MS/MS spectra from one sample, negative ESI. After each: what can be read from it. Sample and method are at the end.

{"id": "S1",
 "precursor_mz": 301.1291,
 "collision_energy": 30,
 "peaks": [[59.0138, 100, "C2H3O2-"], [284.9935, 14], [192.0632, 9], [113.1334, 8, "C8H17-"], [213.2573, 8]]}
Call: Ion formula probably C14H21O7-. The spectrum may be mixed. Retention time: 0.8 min.

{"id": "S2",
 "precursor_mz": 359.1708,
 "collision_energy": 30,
 "peaks": [[59.0138, 100, "C2H3O2-"], [221.0803, 14], [214.2247, 14], [80.9496, 13]]}
Call: Ion formula probably C17H27O8-. The spectrum may be mixed. Retention time: 0.8 min.

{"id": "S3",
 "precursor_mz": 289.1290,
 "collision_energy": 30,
 "peaks": [[59.0138, 100, "C2H3O2-"], [221.0825, 53, "C12H13O4- (loss of CH8O3)"], [149.9735, 17], [147.0034, 13]]}
Call: Ion formula probably C13H21O7-. The spectrum may be mixed. Retention time: 0.8 min.

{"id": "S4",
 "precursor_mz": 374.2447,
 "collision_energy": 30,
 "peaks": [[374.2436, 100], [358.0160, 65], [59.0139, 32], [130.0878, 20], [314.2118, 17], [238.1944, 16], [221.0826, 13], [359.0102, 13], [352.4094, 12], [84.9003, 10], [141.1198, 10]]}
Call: Ion formula probably C21H32N3O3-. Another ion of the same compound would help confirm this. The spectrum may be mixed. Retention time: 0.8 min.

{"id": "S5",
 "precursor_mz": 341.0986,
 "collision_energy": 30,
 "peaks": [[59.0139, 100, "C2H3O2-"], [57.8909, 17], [299.7295, 16], [94.9080, 14]]}
Call: Ion formula probably C14H17N2O8-. This scan alone may not settle the call. The spectrum may be mixed. Retention time: 0.8 min.

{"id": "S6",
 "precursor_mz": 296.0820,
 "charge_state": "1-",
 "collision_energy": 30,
 "peaks": [[134.0473, 100, "C5H4N5-"], [59.0137, 36, "C2H3O2-"], [137.1104, 29], [127.9414, 26]]}
Call: Ion C11H14N5O3S-, likely [M-H]- of C11H15N5O3S; structure open. This scan alone may not settle the call. Retention time: 0.8 min.
Candidates for C11H15N5O3S [M-H]-, with the chance of each: 5'-methylthioadenosine, CSCC1OC(n2cnc3c(N)ncnc32)C(O)C1O 23% | other 77%

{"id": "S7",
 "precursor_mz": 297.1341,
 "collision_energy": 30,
 "peaks": [[59.0139, 100, "C2H3O2-"], [163.0609, 54, "C6H11O5-"], [101.0243, 37, "C4H5O3-"], [97.0295, 22, "C5H5O2-"], [54.0520, 22], [104.8983, 21]]}
Call: Ion formula probably C15H21O6-. Another ion of the same compound would help confirm this. The spectrum may be mixed. Retention time: 0.8 min.

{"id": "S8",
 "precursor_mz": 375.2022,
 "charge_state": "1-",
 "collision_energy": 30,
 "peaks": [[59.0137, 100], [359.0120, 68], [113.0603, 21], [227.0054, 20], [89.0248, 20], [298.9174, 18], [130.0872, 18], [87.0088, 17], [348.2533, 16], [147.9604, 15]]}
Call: Not annotated. The spectrum may be mixed. Retention time: 0.8 min.

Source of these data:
Organism or sample type: Caenorhabditis elegans
Instrument: Thermo Orbitrap ID-X Tribrid
Study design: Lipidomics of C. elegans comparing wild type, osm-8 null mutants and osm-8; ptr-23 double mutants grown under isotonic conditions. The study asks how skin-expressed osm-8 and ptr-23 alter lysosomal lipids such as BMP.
Time: day 1 adult
Method: negative mode lipidomics, C18
Material: whole worms (day 1 adults)
Genotype: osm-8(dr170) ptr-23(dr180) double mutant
Medium: NGM plates with OP50, 51 mM NaCl
Data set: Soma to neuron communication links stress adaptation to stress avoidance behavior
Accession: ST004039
